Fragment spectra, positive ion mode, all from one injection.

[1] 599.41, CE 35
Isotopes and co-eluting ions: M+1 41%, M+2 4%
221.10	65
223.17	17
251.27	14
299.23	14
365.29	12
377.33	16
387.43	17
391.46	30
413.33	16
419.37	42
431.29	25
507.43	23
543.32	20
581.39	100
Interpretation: Ion formula probably C40H55O4+. The call may need more than this one scan. Eluted at 103.3 min.

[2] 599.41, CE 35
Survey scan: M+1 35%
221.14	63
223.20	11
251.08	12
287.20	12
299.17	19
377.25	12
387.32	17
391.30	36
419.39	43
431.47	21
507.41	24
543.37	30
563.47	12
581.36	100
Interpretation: Ion formula probably C40H55O4+. The call may need more than this one scan. Eluted at 103.3 min.

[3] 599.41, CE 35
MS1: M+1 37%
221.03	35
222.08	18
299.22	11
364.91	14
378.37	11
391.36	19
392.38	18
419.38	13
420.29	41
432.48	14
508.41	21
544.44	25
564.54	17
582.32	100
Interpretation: Ion formula probably C40H55O4+. The call may need more than this one scan. Eluted at 103.4 min.

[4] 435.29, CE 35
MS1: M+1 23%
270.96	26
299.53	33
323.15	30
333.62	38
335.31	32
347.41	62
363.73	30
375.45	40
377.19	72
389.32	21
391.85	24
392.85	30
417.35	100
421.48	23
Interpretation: Ion formula probably C29H39O3+. A better scan would help confirm this. Eluted at 103.7 min.

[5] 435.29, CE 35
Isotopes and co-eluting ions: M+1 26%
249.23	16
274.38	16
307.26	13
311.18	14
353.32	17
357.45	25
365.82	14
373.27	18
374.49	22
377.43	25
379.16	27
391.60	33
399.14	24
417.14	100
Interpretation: Ion formula probably C29H39O3+. A better scan would help confirm this. Eluted at 103.7 min.

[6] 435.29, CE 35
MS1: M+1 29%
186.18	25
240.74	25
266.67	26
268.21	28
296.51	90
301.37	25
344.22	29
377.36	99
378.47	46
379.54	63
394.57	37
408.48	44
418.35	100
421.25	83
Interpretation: Ion formula probably C29H39O3+. A better scan would help confirm this. Eluted at 103.8 min.

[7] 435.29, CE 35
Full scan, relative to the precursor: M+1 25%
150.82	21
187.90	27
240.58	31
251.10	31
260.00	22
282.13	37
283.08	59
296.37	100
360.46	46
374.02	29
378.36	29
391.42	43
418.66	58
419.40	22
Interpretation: Ion formula probably C29H39O3+. A better scan would help confirm this. Eluted at 103.8 min.

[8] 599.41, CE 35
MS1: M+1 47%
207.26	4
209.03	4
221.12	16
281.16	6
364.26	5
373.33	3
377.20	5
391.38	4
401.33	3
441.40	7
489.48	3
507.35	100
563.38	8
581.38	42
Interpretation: Ion formula probably C40H55O4+. The call may need more than this one scan. Eluted at 103.9 min.

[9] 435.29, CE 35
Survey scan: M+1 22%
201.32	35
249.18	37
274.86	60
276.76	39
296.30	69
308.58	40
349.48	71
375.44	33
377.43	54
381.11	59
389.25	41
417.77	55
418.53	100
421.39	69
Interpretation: Ion formula probably C29H39O3+. A better scan would help confirm this. Eluted at 103.9 min.

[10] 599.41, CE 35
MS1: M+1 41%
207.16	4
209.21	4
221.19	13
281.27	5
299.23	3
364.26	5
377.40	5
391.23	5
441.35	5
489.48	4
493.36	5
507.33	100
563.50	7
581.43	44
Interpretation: Ion formula probably C40H55O4+. The call may need more than this one scan. Eluted at 103.9 min.

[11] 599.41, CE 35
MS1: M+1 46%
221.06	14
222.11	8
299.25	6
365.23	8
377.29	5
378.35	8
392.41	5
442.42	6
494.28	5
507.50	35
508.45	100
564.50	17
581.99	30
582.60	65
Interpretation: Ion formula probably C40H55O4+. The call may need more than this one scan. Eluted at 103.9 min.

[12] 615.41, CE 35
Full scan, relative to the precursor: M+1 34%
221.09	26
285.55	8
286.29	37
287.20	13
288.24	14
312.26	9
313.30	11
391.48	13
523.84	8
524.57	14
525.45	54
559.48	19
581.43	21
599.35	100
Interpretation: Ion formula probably C40H55O5+. The call may need more than this one scan. Eluted at 103.9 min.

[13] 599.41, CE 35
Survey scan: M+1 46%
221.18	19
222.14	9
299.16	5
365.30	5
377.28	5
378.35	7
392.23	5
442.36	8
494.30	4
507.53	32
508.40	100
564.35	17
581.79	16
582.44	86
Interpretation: Ion formula probably C40H55O4+. The call may need more than this one scan. Eluted at 103.9 min.

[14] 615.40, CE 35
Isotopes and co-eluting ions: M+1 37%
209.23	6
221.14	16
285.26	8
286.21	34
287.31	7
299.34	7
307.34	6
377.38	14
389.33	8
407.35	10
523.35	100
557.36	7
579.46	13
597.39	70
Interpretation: Ion formula probably C40H55O5+. The call may need more than this one scan. Eluted at 104.0 min.

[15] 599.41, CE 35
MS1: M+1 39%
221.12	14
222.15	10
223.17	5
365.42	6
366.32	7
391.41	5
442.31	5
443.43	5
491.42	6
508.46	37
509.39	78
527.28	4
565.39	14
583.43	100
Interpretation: Ion formula probably C40H55O4+. The call may need more than this one scan. Eluted at 104.0 min.

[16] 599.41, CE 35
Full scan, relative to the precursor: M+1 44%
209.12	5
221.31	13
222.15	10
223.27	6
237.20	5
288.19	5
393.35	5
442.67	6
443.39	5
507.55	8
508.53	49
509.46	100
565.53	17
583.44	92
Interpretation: Ion formula probably C40H55O4+. The call may need more than this one scan. Eluted at 104.0 min.

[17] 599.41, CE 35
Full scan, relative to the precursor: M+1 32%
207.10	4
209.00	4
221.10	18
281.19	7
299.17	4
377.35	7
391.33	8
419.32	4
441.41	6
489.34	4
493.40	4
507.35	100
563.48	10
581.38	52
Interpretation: Ion formula probably C40H55O4+. The call may need more than this one scan. Eluted at 104.5 min.

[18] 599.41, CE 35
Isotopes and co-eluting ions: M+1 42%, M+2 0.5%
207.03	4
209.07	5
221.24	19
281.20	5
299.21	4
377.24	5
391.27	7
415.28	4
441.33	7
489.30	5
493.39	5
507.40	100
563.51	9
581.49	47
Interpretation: Ion formula probably C40H55O4+. The call may need more than this one scan. Eluted at 104.5 min.

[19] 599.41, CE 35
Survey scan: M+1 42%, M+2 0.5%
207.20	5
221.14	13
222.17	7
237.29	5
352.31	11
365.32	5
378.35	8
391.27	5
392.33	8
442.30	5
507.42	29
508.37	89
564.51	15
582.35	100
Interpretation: Ion formula probably C40H55O4+. The call may need more than this one scan. Eluted at 104.5 min.

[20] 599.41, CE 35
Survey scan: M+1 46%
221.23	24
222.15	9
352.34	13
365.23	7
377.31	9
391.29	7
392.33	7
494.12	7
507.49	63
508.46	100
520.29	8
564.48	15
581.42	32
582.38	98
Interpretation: Ion formula probably C40H55O4+. The call may need more than this one scan. Eluted at 104.5 min.

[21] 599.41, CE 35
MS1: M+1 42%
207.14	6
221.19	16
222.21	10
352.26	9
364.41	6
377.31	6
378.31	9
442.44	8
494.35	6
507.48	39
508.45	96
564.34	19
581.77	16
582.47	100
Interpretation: Ion formula probably C40H55O4+. The call may need more than this one scan. Eluted at 104.5 min.

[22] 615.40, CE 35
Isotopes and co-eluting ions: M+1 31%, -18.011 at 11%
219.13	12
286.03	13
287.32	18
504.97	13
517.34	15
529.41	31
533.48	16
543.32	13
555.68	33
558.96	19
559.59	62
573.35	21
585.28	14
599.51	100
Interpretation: Ion formula probably C40H55O5+. The call may need more than this one scan. Eluted at 104.6 min.

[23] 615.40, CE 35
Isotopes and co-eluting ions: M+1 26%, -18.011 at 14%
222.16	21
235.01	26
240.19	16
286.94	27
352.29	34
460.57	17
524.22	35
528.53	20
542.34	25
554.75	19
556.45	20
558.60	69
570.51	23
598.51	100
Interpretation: Ion formula probably C40H55O5+. The call may need more than this one scan. Eluted at 104.7 min.

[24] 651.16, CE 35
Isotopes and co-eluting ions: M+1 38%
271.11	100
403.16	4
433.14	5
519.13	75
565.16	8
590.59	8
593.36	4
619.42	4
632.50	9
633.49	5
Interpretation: Ion formula probably C29H31O17+. The call may need more than this one scan. Eluted at 105.0 min.

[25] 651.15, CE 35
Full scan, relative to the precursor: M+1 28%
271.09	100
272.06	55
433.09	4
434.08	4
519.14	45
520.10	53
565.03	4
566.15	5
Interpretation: Ion formula probably C29H31O17+. The call may need more than this one scan. Eluted at 105.1 min.

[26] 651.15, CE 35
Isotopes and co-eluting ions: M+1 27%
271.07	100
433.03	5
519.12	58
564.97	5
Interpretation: Ion formula probably C29H31O17+. The call may need more than this one scan. Eluted at 105.1 min.

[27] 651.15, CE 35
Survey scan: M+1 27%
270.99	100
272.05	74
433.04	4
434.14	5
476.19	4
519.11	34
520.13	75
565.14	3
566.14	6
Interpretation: Ion formula probably C29H31O17+. The call may need more than this one scan. Eluted at 105.1 min.

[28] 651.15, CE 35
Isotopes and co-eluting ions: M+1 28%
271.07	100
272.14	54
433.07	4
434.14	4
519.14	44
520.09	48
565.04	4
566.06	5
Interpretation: Ion formula probably C29H31O17+. The call may need more than this one scan. Eluted at 105.1 min.

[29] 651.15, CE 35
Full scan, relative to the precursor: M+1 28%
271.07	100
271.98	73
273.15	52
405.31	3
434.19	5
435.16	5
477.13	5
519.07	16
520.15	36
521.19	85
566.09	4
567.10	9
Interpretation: Ion formula probably C29H31O17+. The call may need more than this one scan. Eluted at 105.1 min.

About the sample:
Listed for the study as a whole: Petroselinum crispum, blank sample
Instrument: LTQ-FT (Thermo Fisher Scientific)
Run details: treatment: greenhouse grown, 15N labeled; tissue: shoot; cultivar: Paramount; organism: Petroselinum crispum
Data set: LC-MS analysis of parsley
